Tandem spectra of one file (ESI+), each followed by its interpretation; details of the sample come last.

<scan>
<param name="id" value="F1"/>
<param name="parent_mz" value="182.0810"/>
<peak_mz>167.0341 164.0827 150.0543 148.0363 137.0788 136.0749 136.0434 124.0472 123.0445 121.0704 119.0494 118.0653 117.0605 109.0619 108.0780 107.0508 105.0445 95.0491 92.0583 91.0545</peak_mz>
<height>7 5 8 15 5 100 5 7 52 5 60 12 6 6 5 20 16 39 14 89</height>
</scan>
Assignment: Likely Tyrosine, NC(Cc1ccc(O)cc1)C(=O)O (C9H11NO3, [M+H]+). Likely class: Carboxylic acids and derivatives. A better scan would help confirm this. Retention time: 24 s.
Chance of each structure for C9H11NO3 [M+H]+: Tyrosine, NC(Cc1ccc(O)cc1)C(=O)O 83% | none of these 17%
Annotated peaks: 150.0543 C8H8NO2+ (CH4O lost) | 136.0749 C8H10NO+ tyrosine immonium | 123.0445 C7H7O2+ (C2H5NO lost) | 119.0494 C8H7O+ (CH5NO2 lost) | 118.0653 C8H8N+ (CH2O2 + H2O lost) | 95.0491 C6H7O+ (piece *c1ccc(O)cc1) | 91.0545 C7H7+ benzyl/tropylium

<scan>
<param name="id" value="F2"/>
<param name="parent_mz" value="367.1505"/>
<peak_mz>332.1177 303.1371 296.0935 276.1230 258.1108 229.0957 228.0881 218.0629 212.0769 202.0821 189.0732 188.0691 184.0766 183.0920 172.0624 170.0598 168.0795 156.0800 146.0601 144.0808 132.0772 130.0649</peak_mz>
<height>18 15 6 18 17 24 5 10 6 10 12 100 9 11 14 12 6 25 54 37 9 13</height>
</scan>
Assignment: Tentative composition C17H23N2O7+. A better scan would help confirm this. Retention time: 51 s.
Annotated peaks: 276.1230 C15H18NO4+ (C2H5NO3 lost) | 258.1108 C12H18O6+• | 212.0769 C6H14NO7+ | 184.0766 C12H10NO+ | 183.0920 C12H11N2+ | 172.0624 C10H8N2O+• | 170.0598 C11H8NO+ | 156.0800 C11H10N+ | 146.0601 C9H8NO+ | 144.0808 C10H10N+ | 130.0649 C9H8N+

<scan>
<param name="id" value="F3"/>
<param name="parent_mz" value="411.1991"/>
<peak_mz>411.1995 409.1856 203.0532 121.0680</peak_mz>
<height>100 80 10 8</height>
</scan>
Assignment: Tentative composition C19H32NaO8+. A better scan would help confirm this. Retention time: 197 s.

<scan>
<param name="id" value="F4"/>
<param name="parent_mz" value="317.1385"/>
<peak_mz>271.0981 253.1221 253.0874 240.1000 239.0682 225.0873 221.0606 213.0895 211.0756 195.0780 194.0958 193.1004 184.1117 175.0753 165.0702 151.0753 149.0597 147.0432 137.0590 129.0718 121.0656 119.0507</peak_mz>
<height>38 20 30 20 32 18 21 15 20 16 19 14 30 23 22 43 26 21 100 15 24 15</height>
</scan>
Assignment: Ion C18H21O5+, likely [M+H]+ of C18H20O5; structure open. A better scan would help confirm this. Retention time: 197 s.
Annotated peaks: 253.1221 C17H17O2+ (CH2O2 + H2O lost) | 240.1000 C12H16O5+• | 221.0606 C15H9O2+ (C3H12O3 lost) | 211.0756 C14H11O2+ | 193.1004 C15H13+ | 175.0753 C11H11O2+ | 165.0702 C13H9+ | 151.0753 C9H11O2+ | 149.0597 C9H9O2+ | 147.0432 C9H7O2+ | 137.0590 C8H9O2+ | 121.0656 C8H9O+

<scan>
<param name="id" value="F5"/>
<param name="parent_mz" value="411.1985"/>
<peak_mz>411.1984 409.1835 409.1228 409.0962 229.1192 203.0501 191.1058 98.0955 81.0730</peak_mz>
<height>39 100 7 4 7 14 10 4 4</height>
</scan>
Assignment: Tentative composition C19H32NaO8+. A better scan would help confirm this. Retention time: 205 s.

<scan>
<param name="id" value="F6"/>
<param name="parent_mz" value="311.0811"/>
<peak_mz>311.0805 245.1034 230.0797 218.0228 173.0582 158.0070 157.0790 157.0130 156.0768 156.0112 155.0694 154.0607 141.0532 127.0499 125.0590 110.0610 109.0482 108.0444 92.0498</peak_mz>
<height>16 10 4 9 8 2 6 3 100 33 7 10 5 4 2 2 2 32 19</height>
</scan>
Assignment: Likely Sulfadimethoxine, COc1cc(NS(=O)(=O)c2ccc(N)cc2)nc(OC)n1 (C12H14N4O4S, [M+H]+). Likely class: Benzene and substituted derivatives. Retention time: 262 s.
Chance of each structure for C12H14N4O4S [M+H]+: Sulfadimethoxine, COc1cc(NS(=O)(=O)c2ccc(N)cc2)nc(OC)n1 79% | sulphamoprine, COc1cc(OC)nc(NS(=O)(=O)c2ccc(N)cc2)n1 9% | Sulfadoxine, COc1ncnc(NS(=O)(=O)c2ccc(N)cc2)c1OC 5% | none of these 7%
Annotated peaks: 311.0805 precursor | 245.1034 C12H13N4O2+ (H2O2S lost) | 218.0228 C6H8N3O4S+ (piece *S(=O)(=O)Nc1cc(OC)nc(OC)n1) | 156.0768 C6H10N3O2+ (piece *Nc1cc(OC)nc(OC)n1) | 156.0112 C6H6NO2S+ (piece *S(=O)(=O)c1ccc(N)cc1) | 154.0607 C6H8N3O2+ (piece *Nc1cc(OC)nc(OC)n1) | 127.0499 C5H7N2O2+ | 108.0444 C6H6NO+ | 92.0498 C6H6N+ (piece *c1ccc(N)cc1)

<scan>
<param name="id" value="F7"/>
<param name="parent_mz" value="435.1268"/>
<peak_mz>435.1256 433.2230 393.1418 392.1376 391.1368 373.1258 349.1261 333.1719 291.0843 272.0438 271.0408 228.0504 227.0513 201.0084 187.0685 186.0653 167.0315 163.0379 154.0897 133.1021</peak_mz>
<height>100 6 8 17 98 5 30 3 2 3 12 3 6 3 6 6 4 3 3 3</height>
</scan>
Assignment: Ion C19H24NaO10+, likely [M+Na]+ of C19H24O10; structure open. A better scan would help confirm this. Retention time: 269 s.
Chance of each structure for C19H24O10 [M+Na]+: C=CCc1ccc(OC2OC(COC(=O)CC(=O)O)C(O)C(O)C2O)c(OC)c1 31% | none of these 69%
Annotated peaks: 435.1256 precursor | 391.1368 C18H24NaO8+ (CO2 lost) | 373.1258 C18H22NaO7+ (CH2O3 lost) | 349.1261 C16H22NaO7+ (C3H2O3 lost) | 167.0315 C6H8NaO4+

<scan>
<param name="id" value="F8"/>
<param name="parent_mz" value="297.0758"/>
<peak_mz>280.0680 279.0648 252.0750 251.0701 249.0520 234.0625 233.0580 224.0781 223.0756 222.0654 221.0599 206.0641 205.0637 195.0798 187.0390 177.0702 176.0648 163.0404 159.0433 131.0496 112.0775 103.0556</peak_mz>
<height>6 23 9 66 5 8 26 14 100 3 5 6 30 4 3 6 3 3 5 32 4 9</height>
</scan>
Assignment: The ion is C17H13O5+. Retention time: 270 s.
Chance of each structure for C17H14O6 [M+H-H2O]+: salvianolic acid F, O=C(O)C=Cc1ccc(O)c(O)c1C=Cc1ccc(O)c(O)c1 30% | O=C(O)C(C=Cc1ccc(O)c(O)c1)=Cc1ccc(O)c(O)c1 9% | none of these 61%
Annotated peaks: 279.0648 C17H11O4+ (H2O lost) | 251.0701 C16H11O3+ (CH2O2 lost) | 223.0756 C15H11O2+ (C2H2O3 lost) | 221.0599 C15H9O2+ (C2H4O3 lost) | 195.0798 C14H11O+ | 177.0702 C14H9+ | 159.0433 C10H7O2+ | 131.0496 C9H7O+

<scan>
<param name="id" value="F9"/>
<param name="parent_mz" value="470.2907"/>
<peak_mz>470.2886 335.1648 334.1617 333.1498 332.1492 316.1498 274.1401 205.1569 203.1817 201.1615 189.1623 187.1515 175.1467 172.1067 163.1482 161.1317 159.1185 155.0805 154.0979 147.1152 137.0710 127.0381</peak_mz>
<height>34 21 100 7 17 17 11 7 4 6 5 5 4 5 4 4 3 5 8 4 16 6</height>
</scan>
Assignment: Tentative composition C28H40NO5+. Retention time: 277 s.

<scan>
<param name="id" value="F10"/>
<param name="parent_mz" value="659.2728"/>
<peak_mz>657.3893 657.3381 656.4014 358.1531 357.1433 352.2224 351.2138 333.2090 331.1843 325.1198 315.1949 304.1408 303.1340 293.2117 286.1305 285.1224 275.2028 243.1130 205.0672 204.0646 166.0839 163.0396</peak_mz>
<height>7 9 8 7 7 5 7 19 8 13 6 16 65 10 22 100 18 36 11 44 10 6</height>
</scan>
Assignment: Ion C35H39N4O9+, likely [M+H]+ of C35H38N4O9; structure open. Likely class: Tetrapyrroles and derivatives. Retention time: 297 s.
Chance of each structure for C35H38N4O9 [M+H]+: COC(=O)C1C(=O)c2c([nH]c(Cc3[nH]c(C=O)c(C)c3CCO)c2C)C1c1[nH]c(C=C2NC(=O)C(C3CO3)=C2C)c(C)c1CCC(=O)O (in silico) 20% | none of these 80%
Annotated peaks: 357.1433 C19H21N2O5+ | 352.2224 C18H30N3O4+ | 333.2090 C23H27NO+• | 325.1198 C21H15N3O+• | 315.1949 C20H27O3+ | 304.1408 C16H20N2O4+• | 303.1340 C16H19N2O4+ | 293.2117 C18H29O3+ | 286.1305 C16H18N2O3+• | 285.1224 C16H17N2O3+ | 243.1130 C14H15N2O2+ | 204.0646 C11H10NO3+ | 163.0396 C9H7O3+

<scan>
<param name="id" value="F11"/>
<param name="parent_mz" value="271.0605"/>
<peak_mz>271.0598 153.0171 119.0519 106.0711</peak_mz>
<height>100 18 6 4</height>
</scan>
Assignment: Tentative composition C15H11O5+. Retention time: 298 s.

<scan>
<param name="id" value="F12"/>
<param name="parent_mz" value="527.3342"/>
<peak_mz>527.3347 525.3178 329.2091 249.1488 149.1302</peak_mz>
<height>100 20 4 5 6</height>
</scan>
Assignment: The ion is C30H48NaO6+. Retention time: 341 s.

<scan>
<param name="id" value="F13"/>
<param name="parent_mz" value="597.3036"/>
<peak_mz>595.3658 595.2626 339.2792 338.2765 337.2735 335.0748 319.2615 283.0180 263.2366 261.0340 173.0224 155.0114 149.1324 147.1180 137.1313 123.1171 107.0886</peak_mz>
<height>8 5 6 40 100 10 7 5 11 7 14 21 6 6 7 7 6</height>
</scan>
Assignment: A weak lead: LPI 18:2, C27H49O12P, [M+H]+. A better scan would help confirm this. Retention time: 396 s.
Annotated peaks: 337.2735 C21H37O3+ | 335.0748 C9H20O11P+ | 263.2366 C18H31O+ | 149.1324 C11H17+ | 123.1171 C9H15+

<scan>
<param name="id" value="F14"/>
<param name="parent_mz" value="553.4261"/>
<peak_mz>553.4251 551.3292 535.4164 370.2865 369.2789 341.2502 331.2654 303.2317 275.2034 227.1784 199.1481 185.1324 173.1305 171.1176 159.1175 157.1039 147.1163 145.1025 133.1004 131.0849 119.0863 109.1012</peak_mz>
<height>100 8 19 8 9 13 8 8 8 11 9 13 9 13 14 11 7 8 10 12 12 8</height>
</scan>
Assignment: Tentative composition C36H57O4+. Retention time: 404 s.
Annotated peaks: 553.4251 precursor | 535.4164 C36H55O3+ (H2O lost) | 370.2865 C25H38O2+• | 369.2789 C25H37O2+ | 303.2317 C20H31O2+ | 199.1481 C15H19+ | 185.1324 C14H17+ | 171.1176 C13H15+ | 159.1175 C12H15+ | 147.1163 C11H15+ | 133.1004 C10H13+ | 131.0849 C10H11+ | 119.0863 C9H11+ | 109.1012 C8H13+

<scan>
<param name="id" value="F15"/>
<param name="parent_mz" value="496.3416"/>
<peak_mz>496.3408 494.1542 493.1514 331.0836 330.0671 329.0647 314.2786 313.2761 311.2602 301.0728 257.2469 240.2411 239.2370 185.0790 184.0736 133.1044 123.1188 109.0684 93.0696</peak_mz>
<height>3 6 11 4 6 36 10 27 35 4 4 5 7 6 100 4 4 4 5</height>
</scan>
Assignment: Tentative composition C24H51NO7P+. Retention time: 416 s.
Annotated peaks: 496.3408 precursor | 313.2761 C22H35N+• | 311.2602 C22H33N+• | 257.2469 C16H33O2+ | 239.2370 C16H31O+ | 184.0736 C5H15NO4P+ | 93.0696 C7H9+

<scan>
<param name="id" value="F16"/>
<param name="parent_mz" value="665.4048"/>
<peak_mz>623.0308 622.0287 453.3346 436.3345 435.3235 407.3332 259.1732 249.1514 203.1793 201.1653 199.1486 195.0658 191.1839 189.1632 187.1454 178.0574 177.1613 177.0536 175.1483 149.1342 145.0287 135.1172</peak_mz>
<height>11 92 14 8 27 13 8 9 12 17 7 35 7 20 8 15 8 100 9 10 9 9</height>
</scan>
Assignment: Low-mass fragments fit 135.1172 C10H15+. Retention time: 441 s.

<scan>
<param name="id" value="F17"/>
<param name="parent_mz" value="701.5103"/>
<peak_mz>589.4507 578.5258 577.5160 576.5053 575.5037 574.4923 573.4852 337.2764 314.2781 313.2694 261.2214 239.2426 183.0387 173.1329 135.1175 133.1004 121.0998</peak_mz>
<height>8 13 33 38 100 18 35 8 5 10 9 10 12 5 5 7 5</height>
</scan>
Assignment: Tentatively 1-palmitoyl-2-linoleoyl-glycero-3-phosphoethanol, CCCCCC=CCC=CCCCCCCCC(=O)OC(COC(=O)CCCCCCCCCCCCCCC)COP(=O)(O)OCC or a related isomer (C39H73O8P, [M+H]+). Likely class: Glycerophospholipids. Retention time: 544 s.
Chance of each structure for C39H73O8P [M+H]+: 1-palmitoyl-2-linoleoyl-glycero-3-phosphoethanol, CCCCCC=CCC=CCCCCCCCC(=O)OC(COC(=O)CCCCCCCCCCCCCCC)COP(=O)(O)OCC 54% | CCCCCC=CCC=CCCCCCCCC(=O)OCC(COP(=O)(O)OCC)OC(=O)CCCCCCCCCCCCCCC 13% | CCCCCC=CCC=CCCCCCCCC(=O)OC(COC(=O)C(C)CCCCCCCCCCCCC)COP(=O)(O)OCC 3% | none of these 30%
Annotated peaks: 575.5037 C37H67O4+ | 261.2214 C18H29O+ | 173.1329 C13H17+ | 135.1175 C10H15+ | 133.1004 C10H13+

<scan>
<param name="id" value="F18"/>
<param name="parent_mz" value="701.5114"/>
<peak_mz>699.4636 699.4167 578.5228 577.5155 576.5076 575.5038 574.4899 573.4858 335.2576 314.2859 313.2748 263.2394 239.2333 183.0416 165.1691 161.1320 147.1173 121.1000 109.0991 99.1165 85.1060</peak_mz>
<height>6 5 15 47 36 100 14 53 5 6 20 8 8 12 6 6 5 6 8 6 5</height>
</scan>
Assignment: Tentatively CCCCCC=CCC=CCCCCCCCC(=O)OCC(COP(=O)(O)OCC)OC(=O)CCCCCCCCCCCCCCC or a related isomer (C39H73O8P, [M+H]+). Likely class: Glycerophospholipids. A better scan would help confirm this. Retention time: 549 s.
Chance of each structure for C39H73O8P [M+H]+: 1-palmitoyl-2-linoleoyl-glycero-3-phosphoethanol, CCCCCC=CCC=CCCCCCCCC(=O)OC(COC(=O)CCCCCCCCCCCCCCC)COP(=O)(O)OCC 30% | CCCCCC=CCC=CCCCCCCCC(=O)OCC(COP(=O)(O)OCC)OC(=O)CCCCCCCCCCCCCCC 13% | none of these 57%
Annotated peaks: 575.5038 C37H67O4+ | 573.4858 C37H65O4+ | 335.2576 C21H35O3+ | 313.2748 C19H37O3+ | 183.0416 C5H12O5P+ | 161.1320 C12H17+ | 147.1173 C11H15+ | 99.1165 C7H15+

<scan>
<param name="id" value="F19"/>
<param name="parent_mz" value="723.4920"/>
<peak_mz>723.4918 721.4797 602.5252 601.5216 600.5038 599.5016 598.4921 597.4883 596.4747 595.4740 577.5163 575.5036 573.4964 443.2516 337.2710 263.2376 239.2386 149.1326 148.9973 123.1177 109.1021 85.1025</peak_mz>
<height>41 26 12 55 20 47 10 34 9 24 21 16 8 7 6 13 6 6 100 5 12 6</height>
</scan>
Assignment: Tentatively 1-palmitoyl-2-linoleoyl-glycero-3-phosphoethanol, CCCCCC=CCC=CCCCCCCCC(=O)OC(COC(=O)CCCCCCCCCCCCCCC)COP(=O)(O)OCC or a related isomer (C39H73O8P, [M+Na]+). Retention time: 563 s.
Annotated peaks: 723.4918 precursor | 599.5016 C37H68NaO4+ | 577.5163 C35H70NaO4+ | 575.5036 C37H67O4+ | 443.2516 C21H41NaO6P+ | 337.2710 C19H38NaO3+ | 263.2376 C18H31O+ | 149.1326 C11H17+ | 148.9973 C2H7NaO4P+ | 123.1177 C9H15+ | 109.1021 C8H13+

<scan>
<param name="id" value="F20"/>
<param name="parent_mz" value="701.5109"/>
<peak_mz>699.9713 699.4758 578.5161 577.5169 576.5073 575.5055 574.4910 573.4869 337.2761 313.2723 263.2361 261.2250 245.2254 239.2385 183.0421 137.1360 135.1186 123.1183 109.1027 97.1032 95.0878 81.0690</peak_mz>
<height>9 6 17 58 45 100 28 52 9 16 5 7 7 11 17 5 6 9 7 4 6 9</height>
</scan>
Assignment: Tentatively 1-palmitoyl-2-linoleoyl-glycero-3-phosphoethanol, CCCCCC=CCC=CCCCCCCCC(=O)OC(COC(=O)CCCCCCCCCCCCCCC)COP(=O)(O)OCC or a related isomer (C39H73O8P, [M+H]+). Likely class: Glycerophospholipids. A better scan would help confirm this. Retention time: 566 s.
Chance of each structure for C39H73O8P [M+H]+: 1-palmitoyl-2-linoleoyl-glycero-3-phosphoethanol, CCCCCC=CCC=CCCCCCCCC(=O)OC(COC(=O)CCCCCCCCCCCCCCC)COP(=O)(O)OCC 61% | CCCCCC=CCC=CCCCCCCCC(=O)OCC(COP(=O)(O)OCC)OC(=O)CCCCCCCCCCCCCCC 10% | CCCCCC=CCC=CCCCCCCCC(=O)OC(COC(=O)C(C)CCCCCCCCCCCCC)COP(=O)(O)OCC 6% | CCCCCCCC=CCCCCCCCC(=O)OCC(COP(=O)(O)OCC)OC(=O)CCCCCCCC=CCCCCCCC 4% | CCCCCC=CCCCCCCCC(=O)OCC(COP(=O)(O)OCC)OC(=O)CCCCCCCC=CCCCCCCCCC 3% | none of these 16%
Annotated peaks: 577.5169 C37H69O4+ | 575.5055 C37H67O4+ | 573.4869 C37H65O4+ | 263.2361 C18H31O+ | 245.2254 C18H29+ | 183.0421 C5H12O5P+ | 81.0690 C6H9+

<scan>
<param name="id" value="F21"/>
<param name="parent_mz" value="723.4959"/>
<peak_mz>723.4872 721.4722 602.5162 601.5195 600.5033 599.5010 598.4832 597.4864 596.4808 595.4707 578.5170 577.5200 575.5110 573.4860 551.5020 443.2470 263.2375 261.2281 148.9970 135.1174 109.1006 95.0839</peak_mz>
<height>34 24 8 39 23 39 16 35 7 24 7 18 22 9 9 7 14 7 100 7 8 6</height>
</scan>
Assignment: Tentatively 1-palmitoyl-2-linoleoyl-glycero-3-phosphoethanol, CCCCCC=CCC=CCCCCCCCC(=O)OC(COC(=O)CCCCCCCCCCCCCCC)COP(=O)(O)OCC or a related isomer (C39H73O8P, [M+Na]+). This ion alone may not settle the call. Retention time: 572 s.
Annotated peaks: 723.4872 precursor | 599.5010 C37H68NaO4+ | 577.5200 C37H69O4+ | 263.2375 C18H31O+ | 148.9970 C2H7NaO4P+ | 135.1174 C10H15+ | 109.1006 C8H13+

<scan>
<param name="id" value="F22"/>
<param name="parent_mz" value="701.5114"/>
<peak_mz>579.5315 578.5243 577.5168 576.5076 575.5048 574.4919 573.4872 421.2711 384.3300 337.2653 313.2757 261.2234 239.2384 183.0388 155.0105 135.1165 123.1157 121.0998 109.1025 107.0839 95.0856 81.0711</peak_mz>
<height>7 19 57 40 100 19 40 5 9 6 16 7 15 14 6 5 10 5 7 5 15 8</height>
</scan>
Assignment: Tentatively 1-palmitoyl-2-linoleoyl-glycero-3-phosphoethanol, CCCCCC=CCC=CCCCCCCCC(=O)OC(COC(=O)CCCCCCCCCCCCCCC)COP(=O)(O)OCC or a related isomer (C39H73O8P, [M+H]+). Likely class: Glycerophospholipids. Retention time: 574 s.
Chance of each structure for C39H73O8P [M+H]+: 1-palmitoyl-2-linoleoyl-glycero-3-phosphoethanol, CCCCCC=CCC=CCCCCCCCC(=O)OC(COC(=O)CCCCCCCCCCCCCCC)COP(=O)(O)OCC 54% | CCCCCC=CCC=CCCCCCCCC(=O)OCC(COP(=O)(O)OCC)OC(=O)CCCCCCCCCCCCCCC 13% | CCCCCC=CCC=CCCCCCCCC(=O)OC(COC(=O)C(C)CCCCCCCCCCCCC)COP(=O)(O)OCC 3% | none of these 30%
Annotated peaks: 577.5168 C37H69O4+ | 575.5048 C37H67O4+ | 573.4872 C37H65O4+ | 421.2711 C21H42O6P+ | 155.0105 C3H8O5P+ | 135.1165 C10H15+ | 95.0856 C7H11+

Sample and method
Source given for the study: food metagenome
Instrument: maXis
Study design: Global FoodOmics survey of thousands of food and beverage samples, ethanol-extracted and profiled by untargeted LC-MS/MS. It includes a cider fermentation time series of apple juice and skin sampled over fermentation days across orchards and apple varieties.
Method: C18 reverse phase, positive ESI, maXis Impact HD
Material: food
Extract: ethanol-water
Study: GFOP - Food - Plate1-26;28
